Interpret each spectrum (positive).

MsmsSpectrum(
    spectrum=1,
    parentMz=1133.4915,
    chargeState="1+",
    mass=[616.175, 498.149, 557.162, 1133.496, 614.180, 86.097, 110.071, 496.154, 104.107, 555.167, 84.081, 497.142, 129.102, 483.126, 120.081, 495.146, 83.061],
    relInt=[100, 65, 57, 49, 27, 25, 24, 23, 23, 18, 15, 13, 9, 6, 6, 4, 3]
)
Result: Low-mass fragments fit 120.081 C8H10N+, 110.071 C5H8N3+, 104.107 C5H14NO+, 86.097 C5H12N+, 84.081 C5H10N+. No formula scored well. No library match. RT = 2.8 min

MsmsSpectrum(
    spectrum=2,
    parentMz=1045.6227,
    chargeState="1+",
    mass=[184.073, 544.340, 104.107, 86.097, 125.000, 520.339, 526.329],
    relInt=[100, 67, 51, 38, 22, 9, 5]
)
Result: Low-mass fragments fit 104.107 C5H14NO+, 86.097 C5H12N+. No formula scored well. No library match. RT = 2.9 min

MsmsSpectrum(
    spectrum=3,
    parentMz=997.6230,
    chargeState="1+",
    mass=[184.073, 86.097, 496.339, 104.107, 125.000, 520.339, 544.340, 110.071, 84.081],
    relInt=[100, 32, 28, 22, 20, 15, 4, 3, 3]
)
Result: Low-mass fragments fit 104.107 C5H14NO+, 86.097 C5H12N+. No formula scored well. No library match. RT = 2.9 min

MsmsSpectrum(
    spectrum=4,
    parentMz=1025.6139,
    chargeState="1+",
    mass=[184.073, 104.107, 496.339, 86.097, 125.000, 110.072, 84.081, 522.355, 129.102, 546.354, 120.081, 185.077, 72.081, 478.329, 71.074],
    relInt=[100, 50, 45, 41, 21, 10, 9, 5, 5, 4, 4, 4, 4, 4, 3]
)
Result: Low-mass fragments fit 104.107 C5H14NO+, 86.097 C5H12N+, 84.081 C5H10N+. No formula scored well. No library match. RT = 2.9 min

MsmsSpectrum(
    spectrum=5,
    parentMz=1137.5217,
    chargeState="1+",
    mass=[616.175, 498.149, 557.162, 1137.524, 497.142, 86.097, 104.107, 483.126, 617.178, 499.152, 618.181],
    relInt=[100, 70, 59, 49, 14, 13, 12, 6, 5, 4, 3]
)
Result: Low-mass fragments fit 104.107 C5H14NO+, 86.097 C5H12N+. No formula scored well. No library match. RT = 2.9 min

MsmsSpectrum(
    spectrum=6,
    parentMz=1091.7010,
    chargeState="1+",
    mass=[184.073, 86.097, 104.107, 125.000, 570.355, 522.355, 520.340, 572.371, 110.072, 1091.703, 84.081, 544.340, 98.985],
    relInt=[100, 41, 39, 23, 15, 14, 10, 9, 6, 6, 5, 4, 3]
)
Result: Tentative composition C56H105N2O14P2+. This ion alone may not settle the call. RT = 2.9 min.
Assigned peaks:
  84.081 C5H10N+
  86.097 C5H12N+
  104.107 C5H14NO+
  125.000 C2H6O4P+
  184.073 C5H15NO4P+
  1091.703 C56H105N2O14P2+ (precursor)

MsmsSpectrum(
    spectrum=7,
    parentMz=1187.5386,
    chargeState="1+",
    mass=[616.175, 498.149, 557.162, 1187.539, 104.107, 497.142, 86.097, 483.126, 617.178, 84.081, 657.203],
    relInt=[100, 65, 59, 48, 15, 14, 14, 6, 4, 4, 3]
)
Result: Low-mass fragments fit 104.107 C5H14NO+, 86.097 C5H12N+. No formula scored well. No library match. RT = 2.9 min

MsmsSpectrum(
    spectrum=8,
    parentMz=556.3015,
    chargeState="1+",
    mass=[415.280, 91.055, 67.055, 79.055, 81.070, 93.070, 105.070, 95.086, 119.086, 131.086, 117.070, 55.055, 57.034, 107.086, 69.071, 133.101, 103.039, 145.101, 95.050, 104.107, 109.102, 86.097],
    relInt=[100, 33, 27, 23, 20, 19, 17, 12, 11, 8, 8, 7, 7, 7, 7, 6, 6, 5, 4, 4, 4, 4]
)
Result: The ion is C28H47NO8P+. RT = 3.0 min.
Assigned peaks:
  55.055 C4H7+
  57.034 C3H5O+
  67.055 C5H7+
  69.071 C5H9+
  79.055 C6H7+
  81.070 C6H9+
  91.055 C7H7+
  93.070 C7H9+
  95.050 C6H7O+
  95.086 C7H11+
  103.039 C4H7O3+
  104.107 C5H14NO+
  105.070 C8H9+
  107.086 C8H11+
  117.070 C9H9+
  119.086 C9H11+
  131.086 C10H11+
  133.101 C10H13+
  145.101 C11H13+

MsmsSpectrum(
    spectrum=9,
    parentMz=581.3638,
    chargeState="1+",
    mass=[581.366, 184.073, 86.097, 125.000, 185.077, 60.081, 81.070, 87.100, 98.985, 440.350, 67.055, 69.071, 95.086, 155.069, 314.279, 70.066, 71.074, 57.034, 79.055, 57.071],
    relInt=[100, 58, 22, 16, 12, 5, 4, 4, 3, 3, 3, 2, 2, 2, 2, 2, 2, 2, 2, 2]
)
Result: Low-mass fragments fit 86.097 C5H12N+, 81.070 C6H9+, 60.081 C3H10N+. No formula scored well. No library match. RT = 3.0 min

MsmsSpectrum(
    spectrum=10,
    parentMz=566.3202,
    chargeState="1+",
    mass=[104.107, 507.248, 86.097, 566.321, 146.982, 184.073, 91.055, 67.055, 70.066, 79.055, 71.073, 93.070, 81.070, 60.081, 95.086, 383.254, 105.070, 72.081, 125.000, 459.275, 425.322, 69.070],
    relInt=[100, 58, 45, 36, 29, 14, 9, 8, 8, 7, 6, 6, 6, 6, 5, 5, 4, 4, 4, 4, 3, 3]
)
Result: Tentatively the lipid LPC 20:4 (C28H50NO7P, [M+Na]+). RT = 3.2 min.
Assigned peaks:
  60.081 C3H10N+
  67.055 C5H7+
  70.066 C4H8N+
  79.055 C6H7+
  81.070 C6H9+
  86.097 C5H12N+
  91.055 C7H7+
  93.070 C7H9+
  95.086 C7H11+
  104.107 C5H14NO+
  105.070 C8H9+
  146.982 C2H5NaO4P+
  507.248 C25H41NaO7P+ loss of C3H9N
  566.321 C28H50NNaO7P+ (precursor)

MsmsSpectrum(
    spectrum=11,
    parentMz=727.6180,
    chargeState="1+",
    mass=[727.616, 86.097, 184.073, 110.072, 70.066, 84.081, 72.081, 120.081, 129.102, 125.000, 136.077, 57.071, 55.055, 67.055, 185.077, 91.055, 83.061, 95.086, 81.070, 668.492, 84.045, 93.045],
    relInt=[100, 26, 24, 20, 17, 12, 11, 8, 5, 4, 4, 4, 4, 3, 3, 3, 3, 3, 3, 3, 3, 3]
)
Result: Low-mass fragments fit 136.077 C8H10NO+, 120.081 C8H10N+, 110.072 C5H8N3+, 95.086 C7H11+, 93.045 C5H5N2+, 91.055 C7H7+, 86.097 C5H12N+, 84.081 C5H10N+, 84.045 C4H6NO+, 83.061 C4H7N2+, 81.070 C6H9+, 72.081 C4H10N+, 70.066 C4H8N+, 67.055 C5H7+, 57.071 C4H9+, 55.055 C4H7+. No formula scored well. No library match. RT = 3.3 min

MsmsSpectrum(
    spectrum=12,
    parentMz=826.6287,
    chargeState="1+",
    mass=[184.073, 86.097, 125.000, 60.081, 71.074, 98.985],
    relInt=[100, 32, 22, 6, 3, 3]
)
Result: Tentative composition C47H89NO8P+. RT = 3.4 min.
Assigned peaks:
  60.081 C3H10N+
  86.097 C5H12N+
  125.000 C2H6O4P+
  184.073 C5H15NO4P+

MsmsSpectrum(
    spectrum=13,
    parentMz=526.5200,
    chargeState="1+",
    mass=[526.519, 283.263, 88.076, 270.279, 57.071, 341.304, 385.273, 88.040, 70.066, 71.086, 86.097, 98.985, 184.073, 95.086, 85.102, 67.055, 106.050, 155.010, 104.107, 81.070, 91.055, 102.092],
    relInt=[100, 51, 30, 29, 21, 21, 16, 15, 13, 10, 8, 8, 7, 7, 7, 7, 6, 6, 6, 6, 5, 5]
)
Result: Tentative composition C33H68NO3+. A better scan would help confirm this. RT = 3.4 min.
Assigned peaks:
  57.071 C4H9+
  67.055 C5H7+
  71.086 C5H11+
  81.070 C6H9+
  85.102 C6H13+
  91.055 C7H7+
  95.086 C7H11+
  270.279 C17H36NO+
  283.263 C18H35O2+
  341.304 C21H41O3+
  526.519 C33H68NO3+ (precursor)

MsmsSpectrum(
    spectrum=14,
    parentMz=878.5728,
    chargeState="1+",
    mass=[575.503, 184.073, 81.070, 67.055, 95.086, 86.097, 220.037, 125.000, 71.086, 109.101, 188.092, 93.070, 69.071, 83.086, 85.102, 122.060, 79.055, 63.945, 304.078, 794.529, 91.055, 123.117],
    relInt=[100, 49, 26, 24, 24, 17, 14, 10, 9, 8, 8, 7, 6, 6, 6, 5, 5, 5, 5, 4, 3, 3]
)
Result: [M+H]+ of C45H84NO13P; probably CCCCCC=CCC=CCCCCCCCC(=O)OC(COC(=O)CCCCCCCCCCCCCCC)COP(=O)(O)OCCNCC1(O)OCC(O)C(O)C1O or a near isomer. RT = 3.6 min.
Assigned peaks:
  67.055 C5H7+
  69.071 C5H9+
  71.086 C5H11+
  79.055 C6H7+
  81.070 C6H9+
  83.086 C6H11+
  85.102 C6H13+
  86.097 C5H12N+
  93.070 C7H9+
  95.086 C7H11+
  109.101 C8H13+
  122.060 C7H8NO+
  125.000 C2H6O4P+
  184.073 C5H15NO4P+
  188.092 C8H14NO4+
  220.037 C7H11NO5P+
  575.503 C37H67O4+
Chance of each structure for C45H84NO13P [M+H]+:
  CCCCCC=CCC=CCCCCCCCC(=O)OC(COC(=O)CCCCCCCCCCCCCCC)COP(=O)(O)OCCNCC1(O)OCC(O)C(O)C1O, p=0.71
  other, p=0.29

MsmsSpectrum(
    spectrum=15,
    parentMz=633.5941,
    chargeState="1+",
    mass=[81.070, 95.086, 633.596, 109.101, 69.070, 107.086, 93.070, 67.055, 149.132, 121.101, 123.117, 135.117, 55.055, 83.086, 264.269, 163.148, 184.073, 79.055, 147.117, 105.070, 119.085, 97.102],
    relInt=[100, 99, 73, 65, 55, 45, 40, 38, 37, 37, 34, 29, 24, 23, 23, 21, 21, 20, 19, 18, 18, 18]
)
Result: Ranked ion formulas (unconfirmed): C45H77O+ (92% of fragment height); C40H77N2O3+ (96% of fragment height). Top candidate: [M+H]+ of C45H76O. If C45H77O+: fragment formulas: 163.148 C12H19+, 149.132 C11H17+, 147.117 C11H15+, 135.117 C10H15+, 123.117 C9H15+, 121.101 C9H13+, 119.085 C9H11+, 109.101 C8H13+, 107.086 C8H11+, 105.070 C8H9+, 97.102 C7H13+, 95.086 C7H11+, 93.070 C7H9+, 83.086 C6H11+, 81.070 C6H9+, 79.055 C6H7+, 69.070 C5H9+, 67.055 C5H7+, 55.055 C4H7+. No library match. RT = 3.6 min

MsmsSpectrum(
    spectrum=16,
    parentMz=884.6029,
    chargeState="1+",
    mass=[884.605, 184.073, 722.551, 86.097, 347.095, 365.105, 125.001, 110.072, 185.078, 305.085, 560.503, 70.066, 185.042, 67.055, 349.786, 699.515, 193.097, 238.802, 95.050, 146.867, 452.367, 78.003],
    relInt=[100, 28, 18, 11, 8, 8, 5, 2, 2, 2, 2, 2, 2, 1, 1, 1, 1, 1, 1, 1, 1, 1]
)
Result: Losses from the precursor: C6H10O5 to 722.551. Low-mass fragments fit 86.097 C5H12N+, 70.066 C4H8N+, 67.055 C5H7+. No formula scored well. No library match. RT = 3.7 min

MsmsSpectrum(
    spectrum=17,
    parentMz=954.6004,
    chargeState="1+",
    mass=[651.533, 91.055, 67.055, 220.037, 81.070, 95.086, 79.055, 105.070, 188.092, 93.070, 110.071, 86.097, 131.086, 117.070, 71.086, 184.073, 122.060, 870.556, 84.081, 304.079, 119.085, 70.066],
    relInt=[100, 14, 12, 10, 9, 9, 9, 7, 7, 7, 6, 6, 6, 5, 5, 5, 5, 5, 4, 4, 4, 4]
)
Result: [M+H]+ of C51H88NO13P; a weak lead is CCC=CCC=CCC=CCC=CCC=CCC=CCCC(=O)OC(COC(=O)CCCCCCCCCCCCCCCCC)COP(=O)(O)OCCNCC1(O)OCC(O)C(O)C1O or something close to it. Likely class: Glycerophospholipids. RT = 3.7 min.
Assigned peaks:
  67.055 C5H7+
  71.086 C5H11+
  79.055 C6H7+
  81.070 C6H9+
  84.081 C5H10N+
  86.097 C5H12N+
  91.055 C7H7+
  93.070 C7H9+
  95.086 C7H11+
  105.070 C8H9+
  117.070 C9H9+
  122.060 C7H8NO+
  131.086 C10H11+
  184.073 C5H15NO4P+
  188.092 C8H14NO4+
  220.037 C7H11NO5P+
  870.556 C46H81NO12P+ loss of C5H8O
Chance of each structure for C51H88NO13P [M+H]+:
  CCC=CCC=CCC=CCC=CCC=CCC=CCCC(=O)OC(COC(=O)CCCCCCCCCCCCCCCCC)COP(=O)(O)OCCNCC1(O)OCC(O)C(O)C1O, p=0.55
  other, p=0.45

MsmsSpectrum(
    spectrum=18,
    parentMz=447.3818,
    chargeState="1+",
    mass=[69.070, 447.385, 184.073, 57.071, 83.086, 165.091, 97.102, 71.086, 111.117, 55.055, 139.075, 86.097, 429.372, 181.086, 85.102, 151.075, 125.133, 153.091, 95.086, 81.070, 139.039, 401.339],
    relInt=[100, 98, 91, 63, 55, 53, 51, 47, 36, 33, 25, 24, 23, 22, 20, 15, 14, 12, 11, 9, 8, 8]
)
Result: Low-mass fragments fit 125.133 C9H17+, 111.117 C8H15+, 97.102 C7H13+, 95.086 C7H11+, 86.097 C5H12N+, 85.102 C6H13+, 83.086 C6H11+, 81.070 C6H9+, 71.086 C5H11+, 69.070 C5H9+, 57.071 C4H9+, 55.055 C4H7+. No formula scored well. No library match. RT = 3.7 min

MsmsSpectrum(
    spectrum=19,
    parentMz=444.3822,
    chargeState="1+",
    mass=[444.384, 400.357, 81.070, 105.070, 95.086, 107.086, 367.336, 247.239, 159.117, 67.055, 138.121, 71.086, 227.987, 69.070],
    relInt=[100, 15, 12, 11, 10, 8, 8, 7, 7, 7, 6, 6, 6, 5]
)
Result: Tentative composition C29H50NO2+. RT = 3.9 min.
Assigned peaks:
  67.055 C5H7+
  69.070 C5H9+
  71.086 C5H11+
  81.070 C6H9+
  95.086 C7H11+
  105.070 C8H9+
  107.086 C8H11+
  159.117 C12H15+
  367.336 C27H43+ loss of C2H7NO2
  400.357 C27H46NO+ loss of C2H4O
  444.384 C29H50NO2+ (precursor)
Chance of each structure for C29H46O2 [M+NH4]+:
  CC(=O)OC1CCC2(C)C(=CC=C3C2CCC2(C)C3CCC2C(C)CCCC(C)C)C1, p=0.08
  CC(=O)OC1CCC2(C)C(CC=C3C4=CCC(C(C)CCCC(C)C)C4(C)CCC32)C1, p=0.06
  other, p=0.86

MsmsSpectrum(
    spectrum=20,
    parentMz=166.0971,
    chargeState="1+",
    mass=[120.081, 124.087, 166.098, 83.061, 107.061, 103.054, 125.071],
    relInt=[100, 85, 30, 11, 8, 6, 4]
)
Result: Ion C8H12N3O+, likely [M+H]+ of C8H11N3O; structure open. RT = 4.5 min

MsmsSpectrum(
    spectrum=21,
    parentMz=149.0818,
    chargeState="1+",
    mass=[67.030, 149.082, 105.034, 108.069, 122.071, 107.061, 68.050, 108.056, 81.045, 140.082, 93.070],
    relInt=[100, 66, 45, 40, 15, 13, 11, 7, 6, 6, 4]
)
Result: Ion C7H9N4+, likely [M+H]+ of C7H8N4; structure open. RT = 4.5 min.
Assigned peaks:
  67.030 C3H3N2+ loss of C4H6N2
  68.050 C4H6N+ loss of C3H3N3
  81.045 C4H5N2+ loss of C3H4N2
  107.061 C6H7N2+ loss of CH2N2
  108.056 C5H6N3+ loss of C2H3N
  108.069 C6H8N2+•
  122.071 C6H8N3+ loss of HCN
  149.082 C7H9N4+ (precursor)
Chance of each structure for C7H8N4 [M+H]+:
  (4,6-Dimethylpyrimidin-2-yl)cyanamide, Cc1cc(C)nc(NC#N)n1, p=0.17
  (2,6-dimethylpyrimidin-4-yl)cyanamide, Cc1cc(NC#N)nc(C)n1, p=0.10
  5,7-dimethyl-[1,2,4]triazolo[1,5-a]pyrimidine, Cc1cc(C)n2ncnc2n1, p=0.06
  other, p=0.67

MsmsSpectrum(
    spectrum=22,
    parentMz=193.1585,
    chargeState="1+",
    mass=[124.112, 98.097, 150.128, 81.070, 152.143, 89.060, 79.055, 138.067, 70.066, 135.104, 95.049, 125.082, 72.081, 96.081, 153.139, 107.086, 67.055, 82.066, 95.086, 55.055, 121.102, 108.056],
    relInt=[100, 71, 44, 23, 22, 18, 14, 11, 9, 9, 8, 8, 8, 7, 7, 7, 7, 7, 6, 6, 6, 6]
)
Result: The ion is C13H21O+. A better scan would help confirm this. Some main peaks are unassigned, so the spectrum may be mixed. RT = 5.0 min

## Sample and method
Organism or sample type: Golden Syrian hamster
MS platform: Q Exactive Plus
Study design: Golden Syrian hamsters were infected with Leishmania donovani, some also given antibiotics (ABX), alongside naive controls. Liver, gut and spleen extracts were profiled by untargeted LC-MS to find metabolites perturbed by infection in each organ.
Treatment: no antibiotics
Material: spleen
Method: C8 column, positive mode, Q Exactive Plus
Health: infected with Leishmania donovani
Data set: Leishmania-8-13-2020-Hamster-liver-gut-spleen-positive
